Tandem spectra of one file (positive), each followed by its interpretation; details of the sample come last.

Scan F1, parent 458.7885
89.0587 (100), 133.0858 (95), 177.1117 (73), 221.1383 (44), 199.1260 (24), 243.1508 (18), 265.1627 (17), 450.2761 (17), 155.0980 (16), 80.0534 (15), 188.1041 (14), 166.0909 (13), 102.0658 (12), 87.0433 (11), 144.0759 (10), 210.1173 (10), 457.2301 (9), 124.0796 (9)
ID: By mass alone: 144.0759 C5H10N3O2+, 133.0858 C6H13O3+, 89.0587 C4H9O2+, 87.0433 C4H7O2+. Possible markers: 133.0858 (polyethylene glycol unit), 89.0587 (polyethylene glycol unit). Observed at 214 s.

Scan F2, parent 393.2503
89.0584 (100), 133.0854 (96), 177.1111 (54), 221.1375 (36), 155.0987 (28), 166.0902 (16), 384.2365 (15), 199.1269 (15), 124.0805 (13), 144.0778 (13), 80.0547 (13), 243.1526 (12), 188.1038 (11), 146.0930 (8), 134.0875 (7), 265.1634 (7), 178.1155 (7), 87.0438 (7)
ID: By mass alone: 133.0854 C6H13O3+, 89.0584 C4H9O2+, 87.0438 C4H7O2+. Possible markers: 133.0854 (polyethylene glycol unit), 89.0584 (polyethylene glycol unit). Observed at 205 s.

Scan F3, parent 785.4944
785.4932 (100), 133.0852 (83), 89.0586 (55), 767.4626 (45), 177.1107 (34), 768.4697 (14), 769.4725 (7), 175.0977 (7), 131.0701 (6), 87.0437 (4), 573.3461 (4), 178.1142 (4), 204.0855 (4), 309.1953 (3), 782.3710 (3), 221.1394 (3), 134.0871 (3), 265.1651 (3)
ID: Likely HO-PEG17-OH, OCCOCCOCCOCCOCCOCCOCCOCCOCCOCCOCCOCCOCCOCCOCCOCCOCCO (C34H70O18, [M+NH4]+). What was isolated is the M+1 isotope of that ion. Observed at 205 s.

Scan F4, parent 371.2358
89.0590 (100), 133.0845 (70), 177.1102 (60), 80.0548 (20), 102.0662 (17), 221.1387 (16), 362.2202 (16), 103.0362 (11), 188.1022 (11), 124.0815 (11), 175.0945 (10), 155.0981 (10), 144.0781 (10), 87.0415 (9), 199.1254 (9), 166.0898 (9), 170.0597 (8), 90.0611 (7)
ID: By mass alone: 89.0590 C4H9O2+. Possible markers: 89.0590 (polyethylene glycol unit). Observed at 204 s.

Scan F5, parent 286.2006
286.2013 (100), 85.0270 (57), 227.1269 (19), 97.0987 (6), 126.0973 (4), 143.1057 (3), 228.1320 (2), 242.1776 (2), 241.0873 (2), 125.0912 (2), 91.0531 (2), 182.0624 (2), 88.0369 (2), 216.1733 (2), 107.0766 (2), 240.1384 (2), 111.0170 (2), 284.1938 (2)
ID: Ion formula C15H28NO4+; adduct and structure open. Class: Fatty Acyls. A better scan would help confirm this. Observed at 213 s.
Peaks: 85.0270 = C4H5O2+; 143.1057 = C8H15O2+; 227.1269 = C12H19O4+ (C3H9N lost)

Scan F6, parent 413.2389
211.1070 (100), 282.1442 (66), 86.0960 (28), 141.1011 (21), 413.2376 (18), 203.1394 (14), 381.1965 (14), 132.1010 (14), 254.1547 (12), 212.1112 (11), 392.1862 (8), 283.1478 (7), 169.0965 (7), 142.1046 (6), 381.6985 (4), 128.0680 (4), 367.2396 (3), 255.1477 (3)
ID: Best ion formula, uncertain: C19H33N4O6+. Observed at 203 s.
Peaks: 86.0960 = C5H12N+; 132.1010 = C6H14NO2+; 141.1011 = C7H13N2O+; 169.0965 = C8H13N2O2+; 211.1070 = C10H15N2O3+; 282.1442 = C13H20N3O4+; 413.2376 = C19H33N4O6+ (precursor)

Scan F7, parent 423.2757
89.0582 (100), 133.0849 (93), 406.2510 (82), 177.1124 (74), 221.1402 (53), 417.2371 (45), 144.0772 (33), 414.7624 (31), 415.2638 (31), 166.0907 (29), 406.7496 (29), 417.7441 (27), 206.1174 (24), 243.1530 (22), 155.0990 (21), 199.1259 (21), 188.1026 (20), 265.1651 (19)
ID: Best ion formula, uncertain: C24H39O6+. A better scan would help confirm this. Observed at 208 s.

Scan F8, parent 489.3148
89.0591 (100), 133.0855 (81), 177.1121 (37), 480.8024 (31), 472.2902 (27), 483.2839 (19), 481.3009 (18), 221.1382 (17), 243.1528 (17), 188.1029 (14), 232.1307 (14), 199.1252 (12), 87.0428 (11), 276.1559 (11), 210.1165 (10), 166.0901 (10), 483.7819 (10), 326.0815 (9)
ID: Candidate ion formulas, none certain: C24H45N2O8+ (score 0.56, explains 55%). The first would be C24H41NO8 as [M+NH4]+. If C24H45N2O8+: fragments: 472.2902 C24H42NO8+, 232.1307 C14H18NO2+, 221.1382 C10H21O5+, 177.1121 C8H17O4+, 133.0855 C6H13O3+, 89.0591 C4H9O2+, 87.0428 C4H7O2+. Observed at 216 s.

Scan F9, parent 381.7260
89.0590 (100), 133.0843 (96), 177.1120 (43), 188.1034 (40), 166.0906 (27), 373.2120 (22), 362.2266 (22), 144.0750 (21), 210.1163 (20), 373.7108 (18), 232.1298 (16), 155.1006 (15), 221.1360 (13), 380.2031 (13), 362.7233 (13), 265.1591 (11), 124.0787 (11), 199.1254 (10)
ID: By mass alone: 89.0590 C4H9O2+. Possible markers: 89.0590 (polyethylene glycol unit). Observed at 203 s.

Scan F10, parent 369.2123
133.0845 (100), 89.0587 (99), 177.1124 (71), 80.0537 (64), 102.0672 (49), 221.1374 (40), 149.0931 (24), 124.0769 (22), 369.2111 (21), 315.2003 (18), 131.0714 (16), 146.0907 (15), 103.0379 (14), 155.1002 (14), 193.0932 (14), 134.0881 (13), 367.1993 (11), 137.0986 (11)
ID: Likely magnesium adduct ion: MgC15H36NO5Cl+. Observed at 204 s.

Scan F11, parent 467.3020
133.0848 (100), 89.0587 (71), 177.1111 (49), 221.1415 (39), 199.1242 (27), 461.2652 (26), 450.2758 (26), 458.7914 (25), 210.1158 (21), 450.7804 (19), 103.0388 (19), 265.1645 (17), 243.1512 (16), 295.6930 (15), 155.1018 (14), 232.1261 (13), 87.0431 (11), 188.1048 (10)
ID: Best ion formula, uncertain: C26H43O7+. A better scan would help confirm this. Observed at 215 s.
Peaks: 87.0431 = C4H7O2+; 103.0388 = C4H7O3+; 265.1645 = C12H25O6+

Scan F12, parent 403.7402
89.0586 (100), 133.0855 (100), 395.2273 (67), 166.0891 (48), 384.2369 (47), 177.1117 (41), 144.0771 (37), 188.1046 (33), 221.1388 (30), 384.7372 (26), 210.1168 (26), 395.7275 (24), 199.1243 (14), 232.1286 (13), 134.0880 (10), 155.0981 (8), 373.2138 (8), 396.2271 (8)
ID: By mass alone: 133.0855 C6H13O3+, 89.0586 C4H9O2+. Possible markers: 133.0855 (polyethylene glycol unit), 89.0586 (polyethylene glycol unit). Observed at 206 s.

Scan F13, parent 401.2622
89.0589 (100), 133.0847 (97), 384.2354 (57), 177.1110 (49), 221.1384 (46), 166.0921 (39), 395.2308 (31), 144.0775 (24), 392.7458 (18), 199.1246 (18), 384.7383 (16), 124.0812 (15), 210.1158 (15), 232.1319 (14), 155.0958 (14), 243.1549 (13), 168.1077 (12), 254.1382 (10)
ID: Losses from the precursor: NH3 to 384.2354. By mass alone: 89.0589 C4H9O2+. Possible markers: 89.0589 (polyethylene glycol unit). Candidate ion formulas, none certain: C20H37N2O6+ (score 0.38, explains 51%). Observed at 206 s.

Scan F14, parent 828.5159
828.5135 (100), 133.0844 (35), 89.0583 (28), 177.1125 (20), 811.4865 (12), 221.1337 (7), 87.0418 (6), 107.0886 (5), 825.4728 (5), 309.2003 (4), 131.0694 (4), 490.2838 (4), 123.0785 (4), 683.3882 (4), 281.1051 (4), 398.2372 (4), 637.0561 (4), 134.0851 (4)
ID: [M+NH4]+ of C36H74O19; best candidate, uncertain: OCCOCCOCCOCCOCCOCCOCCOCCOCCOCCOCCOCCOCCOCCOCCOCCOCCOCCO. Class: Organooxygen compounds. A better scan would help confirm this. Observed at 210 s.
Ranked candidates for C36H74O19 [M+NH4]+: OCCOCCOCCOCCOCCOCCOCCOCCOCCOCCOCCOCCOCCOCCOCCOCCOCCOCCO, p=0.60; something else, p=0.40
Peaks: 89.0583 = C4H9O2+; 131.0694 = C6H11O3+; 133.0844 = C6H13O3+; 398.2372 = C17H36NO9+; 490.2838 = C20H44NO12+; 811.4865 = C36H75O19+ (NH3 lost); 828.5135 = C36H78NO19+ (precursor)

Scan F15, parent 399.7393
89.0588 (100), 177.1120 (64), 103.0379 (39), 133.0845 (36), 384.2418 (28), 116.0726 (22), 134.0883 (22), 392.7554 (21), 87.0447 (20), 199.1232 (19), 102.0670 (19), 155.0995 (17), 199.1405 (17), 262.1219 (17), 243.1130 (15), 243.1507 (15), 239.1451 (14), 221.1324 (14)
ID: By mass alone: 103.0379 C4H7O3+, 89.0588 C4H9O2+. Possible markers: 89.0588 (polyethylene glycol unit). Observed at 207 s.

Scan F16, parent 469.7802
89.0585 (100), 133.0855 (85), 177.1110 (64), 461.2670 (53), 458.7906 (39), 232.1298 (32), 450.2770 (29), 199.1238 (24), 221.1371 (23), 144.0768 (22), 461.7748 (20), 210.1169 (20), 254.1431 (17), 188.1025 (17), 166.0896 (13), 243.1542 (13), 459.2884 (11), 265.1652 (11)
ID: By mass alone: 133.0855 C6H13O3+, 89.0585 C4H9O2+. Possible markers: 133.0855 (polyethylene glycol unit), 89.0585 (polyethylene glycol unit). Observed at 214 s.

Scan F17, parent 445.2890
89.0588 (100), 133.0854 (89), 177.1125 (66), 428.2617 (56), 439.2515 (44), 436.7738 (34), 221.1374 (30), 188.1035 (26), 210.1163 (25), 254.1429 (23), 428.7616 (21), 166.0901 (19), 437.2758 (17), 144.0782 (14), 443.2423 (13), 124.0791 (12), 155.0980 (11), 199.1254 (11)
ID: Losses from the precursor: NH3 to 428.2617. By mass alone: 133.0854 C6H13O3+, 89.0588 C4H9O2+. Possible markers: 133.0854 (polyethylene glycol unit), 89.0588 (polyethylene glycol unit). Observed at 211 s.

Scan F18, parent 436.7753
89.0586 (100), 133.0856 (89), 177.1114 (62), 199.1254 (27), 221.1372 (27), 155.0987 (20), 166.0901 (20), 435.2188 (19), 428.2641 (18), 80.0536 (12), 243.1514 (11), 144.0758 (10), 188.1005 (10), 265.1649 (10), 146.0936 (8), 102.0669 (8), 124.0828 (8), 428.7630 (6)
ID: By mass alone: 144.0758 C5H10N3O2+, 133.0856 C6H13O3+, 89.0586 C4H9O2+. Possible markers: 133.0856 (polyethylene glycol unit), 89.0586 (polyethylene glycol unit). Observed at 210 s.

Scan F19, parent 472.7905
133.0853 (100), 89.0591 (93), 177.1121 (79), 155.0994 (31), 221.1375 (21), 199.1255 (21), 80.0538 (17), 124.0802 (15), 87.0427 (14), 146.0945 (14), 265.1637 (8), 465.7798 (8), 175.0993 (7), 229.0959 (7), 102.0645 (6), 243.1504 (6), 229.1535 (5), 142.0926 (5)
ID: By mass alone: 133.0853 C6H13O3+, 89.0591 C4H9O2+, 87.0427 C4H7O2+. Possible markers: 133.0853 (polyethylene glycol unit), 89.0591 (polyethylene glycol unit). Observed at 216 s.

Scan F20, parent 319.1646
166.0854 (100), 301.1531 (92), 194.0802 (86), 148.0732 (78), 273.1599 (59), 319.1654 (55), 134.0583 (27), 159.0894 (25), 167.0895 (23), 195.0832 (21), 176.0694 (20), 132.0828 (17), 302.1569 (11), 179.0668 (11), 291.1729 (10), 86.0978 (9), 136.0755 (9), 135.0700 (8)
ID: Best ion formula, uncertain: C17H23N2O4+. A better scan would help confirm this. Observed at 215 s.
Peaks: 136.0755 = C8H10NO+; 166.0854 = C9H12NO2+; 176.0694 = C10H10NO2+; 194.0802 = C10H12NO3+; 301.1531 = C17H21N2O3+ (H2O lost); 319.1654 = C17H23N2O4+ (precursor)

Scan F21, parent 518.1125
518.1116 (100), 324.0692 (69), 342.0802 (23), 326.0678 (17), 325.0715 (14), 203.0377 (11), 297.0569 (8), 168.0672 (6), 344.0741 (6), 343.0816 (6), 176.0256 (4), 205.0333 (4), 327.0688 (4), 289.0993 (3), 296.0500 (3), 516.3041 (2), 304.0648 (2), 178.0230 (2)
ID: [M+H]+ of C24H21ClFN3O7; a weak lead is 1-hydroxymidazolam beta-glucuronide, O=C(O)C1OC(OCc2ncc3n2-c2ccc(Cl)cc2C(c2ccccc2F)=NC3)C(O)C(O)C1O or something close to it. Class: Benzodiazepines. Observed at 207 s.
Ranked candidates for C24H21ClFN3O7 [M+H]+: 1-hydroxymidazolam beta-glucuronide, O=C(O)C1OC(OCc2ncc3n2-c2ccc(Cl)cc2C(c2ccccc2F)=NC3)C(O)C(O)C1O, p=0.66; 4-hydroxymidazolam beta-glucuronide, Cc1ncc2n1-c1ccc(Cl)cc1C(c1ccccc1F)=NC2OC1OC(C(=O)O)C(O)C(O)C1O, p=0.05; something else, p=0.29
Peaks: 203.0377 = C8H9ClFN2O+; 205.0333 = C7H9O7+; 297.0569 = C17H11ClFN2+; 324.0692 = C18H12ClFN3+; 344.0741 = C17H14NO7+; 518.1116 = C24H22ClFN3O7+ (precursor)

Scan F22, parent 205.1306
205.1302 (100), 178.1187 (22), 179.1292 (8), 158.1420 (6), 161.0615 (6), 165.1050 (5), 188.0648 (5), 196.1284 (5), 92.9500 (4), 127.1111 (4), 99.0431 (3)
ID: Ion formula C10H18N2NaO+; adduct and structure open. A better scan would help confirm this. Observed at 212 s.

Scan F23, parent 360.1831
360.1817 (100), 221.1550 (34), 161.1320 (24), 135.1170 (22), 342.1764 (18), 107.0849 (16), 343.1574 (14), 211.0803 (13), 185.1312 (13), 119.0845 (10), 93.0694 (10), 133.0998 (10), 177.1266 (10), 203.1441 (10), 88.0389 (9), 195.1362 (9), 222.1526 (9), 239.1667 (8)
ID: Best ion formula, uncertain: C17H30NO5S+. Observed at 209 s.
Peaks: 88.0389 = C3H6NO2+; 93.0694 = C7H9+; 107.0849 = C8H11+; 119.0845 = C9H11+; 133.0998 = C10H13+; 135.1170 = C10H15+; 161.1320 = C12H17+; 177.1266 = C12H17O+; 185.1312 = C14H17+; 195.1362 = C12H19O2+; 221.1550 = C11H25O2S+; 343.1574 = C17H27O5S+ (NH3 lost); 360.1817 = C17H30NO5S+ (precursor)

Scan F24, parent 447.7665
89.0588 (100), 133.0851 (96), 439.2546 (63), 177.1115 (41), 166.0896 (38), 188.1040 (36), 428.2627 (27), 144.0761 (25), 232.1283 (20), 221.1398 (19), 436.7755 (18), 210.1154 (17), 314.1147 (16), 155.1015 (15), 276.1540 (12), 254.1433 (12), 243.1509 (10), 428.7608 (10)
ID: By mass alone: 89.0588 C4H9O2+. Possible markers: 89.0588 (polyethylene glycol unit). Observed at 211 s.

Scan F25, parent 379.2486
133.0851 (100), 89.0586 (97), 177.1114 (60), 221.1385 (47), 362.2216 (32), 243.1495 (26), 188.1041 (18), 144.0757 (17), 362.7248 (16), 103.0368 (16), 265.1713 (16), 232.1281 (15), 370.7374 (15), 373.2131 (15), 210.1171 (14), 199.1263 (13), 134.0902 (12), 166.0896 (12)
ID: Best ion formula, uncertain: C22H35O5+. A better scan would help confirm this. Observed at 204 s.

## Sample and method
Organism: Homo sapiens
Mass spectrometer: maXis impact HD
Sample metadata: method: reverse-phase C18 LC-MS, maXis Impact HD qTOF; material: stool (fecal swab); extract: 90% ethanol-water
Title: American Gut Phase 1 - Metabolomics
Tags: human, stool, fecal, metabolome
